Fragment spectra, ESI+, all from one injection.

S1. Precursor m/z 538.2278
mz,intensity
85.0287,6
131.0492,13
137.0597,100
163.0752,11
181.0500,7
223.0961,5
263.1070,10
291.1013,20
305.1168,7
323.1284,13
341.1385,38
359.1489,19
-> Tentatively Matairesinoside, COc1cc(CC2COC(=O)C2Cc2ccc(OC3OC(CO)C(O)C(O)C3O)c(OC)c2)ccc1O or a related isomer (C26H32O11, [M+NH4]+). Class: Lignan glycosides. Confidence 0.52. Elutes at 3.3 min.
Ranked candidates for C26H32O11 [M+NH4]+: Matairesinoside, COc1cc(CC2COC(=O)C2Cc2ccc(OC3OC(CO)C(O)C(O)C3O)c(OC)c2)ccc1O 52%; Styraxlignolide d, COc1cc(CC2C(=O)OCC2Cc2ccc(OC3OC(CO)C(O)C(O)C3O)c(OC)c2)ccc1O 8%; not listed 40%
Annotated peaks: 85.0287: C4H5O2+; 131.0492: C9H7O+; 137.0597: C8H9O2+; 163.0752: C10H11O2+; 181.0500: C9H9O4+; 223.0961: C12H15O4+; 263.1070: C18H15O2+; 291.1013: C19H15O3+; 341.1385: C20H21O5+; 359.1489: C20H23O6+

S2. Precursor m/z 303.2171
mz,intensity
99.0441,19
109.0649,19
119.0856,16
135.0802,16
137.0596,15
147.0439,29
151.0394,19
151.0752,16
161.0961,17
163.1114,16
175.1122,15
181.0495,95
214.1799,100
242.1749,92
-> Tentative composition C16H31O5+. A better scan would help confirm this. Elutes at 3.3 min.

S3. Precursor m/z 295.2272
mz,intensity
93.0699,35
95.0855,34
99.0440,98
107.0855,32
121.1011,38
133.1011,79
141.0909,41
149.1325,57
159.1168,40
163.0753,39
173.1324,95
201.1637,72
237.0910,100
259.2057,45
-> Likely formula C18H30O3 ([M+H]+, ion C18H31O3+). Confidence 0.89. Elutes at 3.2 min.
Annotated peaks: 93.0699: C7H9+; 95.0855: C7H11+; 99.0440: C5H7O2+; 107.0855: C8H11+; 121.1011: C9H13+; 133.1011: C10H13+; 141.0909: C8H13O2+; 149.1325: C11H17+; 159.1168: C12H15+; 201.1637: C15H21+ (C3H10O3 lost); 259.2057: C18H27O+ (2 H2O lost)

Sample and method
Species named by the depositors: Homo sapiens
Instrument: Q Exactive
Study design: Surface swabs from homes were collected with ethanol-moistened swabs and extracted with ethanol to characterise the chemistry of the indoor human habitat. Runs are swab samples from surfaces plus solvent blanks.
Material: surface swab
Setting: house
Extract: ethanol
Project: Homechem LCMS data
MassIVE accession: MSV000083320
